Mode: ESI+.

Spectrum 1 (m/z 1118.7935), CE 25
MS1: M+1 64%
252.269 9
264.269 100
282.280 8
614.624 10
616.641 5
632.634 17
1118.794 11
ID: Composition C60H112NO17+; not identified further. It comes off at 740 s.

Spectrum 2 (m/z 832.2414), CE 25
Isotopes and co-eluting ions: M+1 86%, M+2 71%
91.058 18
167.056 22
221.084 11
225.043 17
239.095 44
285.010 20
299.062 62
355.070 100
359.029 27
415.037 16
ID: Reads as siloxane background ion. Confidence 0.95. It comes off at 742 s.

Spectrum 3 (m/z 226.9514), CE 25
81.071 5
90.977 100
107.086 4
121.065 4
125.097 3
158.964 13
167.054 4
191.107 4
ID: Reads as salt cluster ion (C3HO4F3Na3+). Confidence 0.97. It comes off at 742 s.

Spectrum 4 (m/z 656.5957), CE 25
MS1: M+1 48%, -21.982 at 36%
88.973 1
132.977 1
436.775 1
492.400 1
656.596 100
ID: Reads as inorganic or metal-containing ion. Confidence 0.65. It comes off at 743 s.

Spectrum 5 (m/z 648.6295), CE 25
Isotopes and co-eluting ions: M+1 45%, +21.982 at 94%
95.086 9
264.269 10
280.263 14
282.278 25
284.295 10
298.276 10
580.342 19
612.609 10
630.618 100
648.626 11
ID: Composition C42H82NO3+; not identified further. This scan alone may not settle the call. It comes off at 744 s.

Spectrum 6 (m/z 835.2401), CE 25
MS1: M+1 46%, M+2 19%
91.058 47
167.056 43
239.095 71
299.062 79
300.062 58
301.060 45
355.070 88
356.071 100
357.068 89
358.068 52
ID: No annotation. It comes off at 745 s.

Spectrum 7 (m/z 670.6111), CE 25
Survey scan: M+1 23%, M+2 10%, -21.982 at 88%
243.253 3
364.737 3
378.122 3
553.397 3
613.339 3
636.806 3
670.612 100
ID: Composition C42H81NNaO3+; not identified further. This ion alone may not settle the call. It comes off at 745 s.

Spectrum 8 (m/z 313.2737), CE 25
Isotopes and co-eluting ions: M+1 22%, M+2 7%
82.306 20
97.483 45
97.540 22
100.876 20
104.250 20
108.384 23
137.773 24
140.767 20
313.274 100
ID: Best ion formula, uncertain: C19H37O3+. This scan alone may not settle the call. Much of the strong signal is not assigned to this ion. It comes off at 747 s.

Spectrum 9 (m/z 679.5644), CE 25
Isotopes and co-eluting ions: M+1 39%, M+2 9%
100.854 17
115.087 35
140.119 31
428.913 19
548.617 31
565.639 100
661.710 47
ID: Reads as inorganic or metal-containing ion. Confidence 0.80. It comes off at 750 s.

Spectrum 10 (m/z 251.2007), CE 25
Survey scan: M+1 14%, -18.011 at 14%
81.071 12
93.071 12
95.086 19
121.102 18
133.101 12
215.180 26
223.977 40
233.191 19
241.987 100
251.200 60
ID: Composition C16H27O2+; not identified further. Confidence 0.91. It comes off at 750 s.
Fragment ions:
- 81.071 C6H9+ (loss of C10H18O2)
- 93.071 C7H9+ (loss of C9H18O2)
- 95.086 C7H11+ (loss of C9H16O2)
- 121.102 C9H13+ (loss of C7H14O2)
- 133.101 C10H13+ (loss of C6H14O2)
- 215.180 C16H23+ (loss of 2 H2O)
- 233.191 C16H25O+ (loss of H2O)
- 251.200 C16H27O2+ precursor

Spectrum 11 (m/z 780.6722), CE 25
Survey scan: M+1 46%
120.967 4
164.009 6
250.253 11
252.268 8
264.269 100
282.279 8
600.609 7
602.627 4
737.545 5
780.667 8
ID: Composition C47H90NO7+; not identified further. It comes off at 750 s.

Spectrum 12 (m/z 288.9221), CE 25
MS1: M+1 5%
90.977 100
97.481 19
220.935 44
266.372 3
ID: Reads as inorganic or metal-containing ion. This scan alone may not settle the call. Confidence 0.78. It comes off at 752 s.

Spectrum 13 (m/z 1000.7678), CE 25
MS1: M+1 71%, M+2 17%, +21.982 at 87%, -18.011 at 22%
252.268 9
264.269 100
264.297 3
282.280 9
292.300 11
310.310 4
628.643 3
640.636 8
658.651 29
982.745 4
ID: Composition C56H106NO13+; not identified further. It comes off at 752 s.

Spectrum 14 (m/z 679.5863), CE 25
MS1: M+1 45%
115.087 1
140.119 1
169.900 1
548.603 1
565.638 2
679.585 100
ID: Reads as inorganic or metal-containing ion. Confidence 0.65. It comes off at 753 s.

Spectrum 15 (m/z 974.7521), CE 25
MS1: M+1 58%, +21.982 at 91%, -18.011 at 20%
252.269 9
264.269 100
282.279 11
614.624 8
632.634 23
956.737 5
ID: Composition C54H104NO13+; not identified further. It comes off at 753 s.

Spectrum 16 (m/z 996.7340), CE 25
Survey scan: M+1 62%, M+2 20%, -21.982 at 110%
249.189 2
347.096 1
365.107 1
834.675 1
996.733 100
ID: Best ion formula, uncertain: C54H103NNaO13+. This scan alone may not settle the call. Confidence 0.90. It comes off at 753 s.
Fragment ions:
- 347.096 C12H20NaO10+
- 365.107 C12H22NaO11+
- 996.733 C54H103NNaO13+ precursor

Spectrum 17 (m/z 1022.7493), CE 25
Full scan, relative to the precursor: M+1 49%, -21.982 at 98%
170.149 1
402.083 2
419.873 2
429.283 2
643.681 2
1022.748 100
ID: Composition C56H105NNaO13+; not identified further. This ion alone may not settle the call. It comes off at 754 s.

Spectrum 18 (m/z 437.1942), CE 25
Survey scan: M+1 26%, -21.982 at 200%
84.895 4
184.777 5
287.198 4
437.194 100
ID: Best ion formula, uncertain: C24H30NaO6+. It comes off at 754 s.

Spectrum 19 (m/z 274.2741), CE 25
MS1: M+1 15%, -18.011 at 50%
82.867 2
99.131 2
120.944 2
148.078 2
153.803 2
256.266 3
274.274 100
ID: Composition C16H36NO2+; not identified further. It comes off at 756 s.

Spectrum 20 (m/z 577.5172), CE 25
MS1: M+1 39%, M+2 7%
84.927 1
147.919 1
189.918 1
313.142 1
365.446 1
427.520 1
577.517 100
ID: Reads as inorganic or metal-containing ion. Confidence 0.65. It comes off at 757 s.

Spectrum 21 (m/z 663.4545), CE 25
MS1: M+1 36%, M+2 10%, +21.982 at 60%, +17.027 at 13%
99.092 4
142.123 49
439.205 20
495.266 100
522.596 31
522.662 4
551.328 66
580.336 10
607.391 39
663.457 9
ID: Likely Tris(2,4-di-tert-butylphenyl)phosphate, CC(C)(C)c1ccc(OP(=O)(Oc2ccc(C(C)(C)C)cc2C(C)(C)C)Oc2ccc(C(C)(C)C)cc2C(C)(C)C)c(C(C)(C)C)c1 (C42H63O4P, [M+H]+). It comes off at 757 s.

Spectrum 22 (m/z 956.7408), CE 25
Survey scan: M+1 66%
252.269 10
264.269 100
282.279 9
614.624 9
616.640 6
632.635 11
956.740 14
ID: Composition C54H102NO12+; not identified further. It comes off at 758 s.

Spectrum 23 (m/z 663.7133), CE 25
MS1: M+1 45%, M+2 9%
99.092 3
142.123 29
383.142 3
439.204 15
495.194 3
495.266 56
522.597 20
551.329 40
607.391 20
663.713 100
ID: By mass alone: 142.123 C8H16NO+, 99.092 C5H11N2+. It comes off at 759 s.

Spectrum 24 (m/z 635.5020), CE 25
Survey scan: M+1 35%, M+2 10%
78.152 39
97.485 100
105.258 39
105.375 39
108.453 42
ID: Composition C37H72KO5+; not identified further. This ion alone may not settle the call. Much of the strong signal is not assigned to this ion. It comes off at 760 s.

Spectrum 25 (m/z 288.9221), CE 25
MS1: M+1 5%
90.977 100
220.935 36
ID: Reads as inorganic or metal-containing ion. Confidence 0.65. It comes off at 760 s.

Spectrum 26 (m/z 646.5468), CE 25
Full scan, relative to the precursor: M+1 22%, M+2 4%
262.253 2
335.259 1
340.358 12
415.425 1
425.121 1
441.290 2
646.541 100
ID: Composition C39H74NaO5+; not identified further. What was isolated is the M+1 isotope of that ion. It comes off at 761 s.

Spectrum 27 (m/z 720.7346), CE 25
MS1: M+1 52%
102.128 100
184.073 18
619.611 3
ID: By mass alone: 102.128 C6H16N+. Candidate ion formulas, none certain: C46H94N3O2+, score 0.12. It comes off at 762 s.

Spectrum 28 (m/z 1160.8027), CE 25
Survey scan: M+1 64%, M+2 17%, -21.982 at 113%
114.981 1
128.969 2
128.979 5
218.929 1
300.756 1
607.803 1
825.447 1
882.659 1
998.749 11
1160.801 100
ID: [M+Na]+ of C60H115NO18; a weak lead is iGb3Cer d18:0/24:0, CCCCCCCCCCCCCCCCCCCCCCCC(=O)NC(COC1OC(CO)C(OC2OC(CO)C(O)C(OC3OC(CO)C(O)C(O)C3O)C2O)C(O)C1O)C(O)CCCCCCCCCCCCCCC or something close to it. Likely class: Sphingolipids. This ion alone may not settle the call. Confidence 0.52. It comes off at 762 s.
Fragment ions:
- 128.979 C2H2NaO5+
- 825.447 C37H70NaO18+
- 1160.801 C60H115NNaO18+ precursor

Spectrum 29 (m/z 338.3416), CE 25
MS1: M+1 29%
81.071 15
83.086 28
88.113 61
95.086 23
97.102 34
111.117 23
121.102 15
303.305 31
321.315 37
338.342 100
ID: Ion C22H44NO+, likely [M+H]+ of C22H43NO; structure open. Likely class: Fatty Acyls. Confidence 0.93. It comes off at 763 s.
Fragment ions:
- 81.071 C6H9+
- 83.086 C6H11+
- 88.113 C5H14N+
- 95.086 C7H11+
- 97.102 C7H13+
- 111.117 C8H15+
- 121.102 C9H13+
- 303.305 C22H39+ (loss of H2O + NH3)
- 338.342 C22H44NO+ precursor

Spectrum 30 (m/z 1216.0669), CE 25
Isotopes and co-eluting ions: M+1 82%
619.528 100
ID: Composition C74H144NaO10+; not identified further. This ion alone may not settle the call. Much of the strong signal is not assigned to this ion. It comes off at 763 s.

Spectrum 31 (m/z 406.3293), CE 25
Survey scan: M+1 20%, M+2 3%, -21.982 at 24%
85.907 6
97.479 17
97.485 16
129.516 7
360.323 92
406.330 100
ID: Best ion formula, uncertain: C23H45NNaO3+. This scan alone may not settle the call. It comes off at 763 s.

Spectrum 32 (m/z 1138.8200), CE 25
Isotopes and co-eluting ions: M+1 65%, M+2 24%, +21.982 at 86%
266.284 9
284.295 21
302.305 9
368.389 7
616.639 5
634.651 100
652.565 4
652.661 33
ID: [M+H]+ of C60H115NO18; a weak lead is iGb3Cer d18:0/24:0, CCCCCCCCCCCCCCCCCCCCCCCC(=O)NC(COC1OC(CO)C(OC2OC(CO)C(O)C(OC3OC(CO)C(O)C(O)C3O)C2O)C(O)C1O)C(O)CCCCCCCCCCCCCCC or something close to it. Confidence 0.53. It comes off at 764 s.
Fragment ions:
- 634.651 C42H84NO2+
- 652.661 C42H86NO3+
Chance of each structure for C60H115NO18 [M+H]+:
- Gb3Cer d18:0/24:0, CCCCCCCCCCCCCCCCCCCCCCCC(=O)NC(COC1OC(CO)C(OC2OC(CO)C(OC3OC(CO)C(O)C(O)C3O)C(O)C2O)C(O)C1O)C(O)CCCCCCCCCCCCCCC: 17%
- iGb3Cer d18:0/24:0, CCCCCCCCCCCCCCCCCCCCCCCC(=O)NC(COC1OC(CO)C(OC2OC(CO)C(O)C(OC3OC(CO)C(O)C(O)C3O)C2O)C(O)C1O)C(O)CCCCCCCCCCCCCCC: 14%
- not listed: 69%

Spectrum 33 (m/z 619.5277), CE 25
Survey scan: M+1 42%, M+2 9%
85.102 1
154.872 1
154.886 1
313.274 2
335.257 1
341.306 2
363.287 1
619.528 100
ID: Composition C37H72NaO5+; not identified further. This scan alone may not settle the call. It comes off at 766 s.

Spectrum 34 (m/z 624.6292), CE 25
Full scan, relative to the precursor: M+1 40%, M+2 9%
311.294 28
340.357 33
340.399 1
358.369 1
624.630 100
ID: Best ion formula, uncertain: C40H82NO3+. This scan alone may not settle the call. It comes off at 766 s.

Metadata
Organism: Homo sapiens
Instrument: Thermo Q Exactive Orbitrap
Sample metadata: extract: methanol-chloroform lipid extraction; medium: DMEM with 10% fetal bovine serum; strain: RCC4; material: renal cancer cells; method: positive ion mode; genotype: STBD1 knockdown (shSTBD1)
Study: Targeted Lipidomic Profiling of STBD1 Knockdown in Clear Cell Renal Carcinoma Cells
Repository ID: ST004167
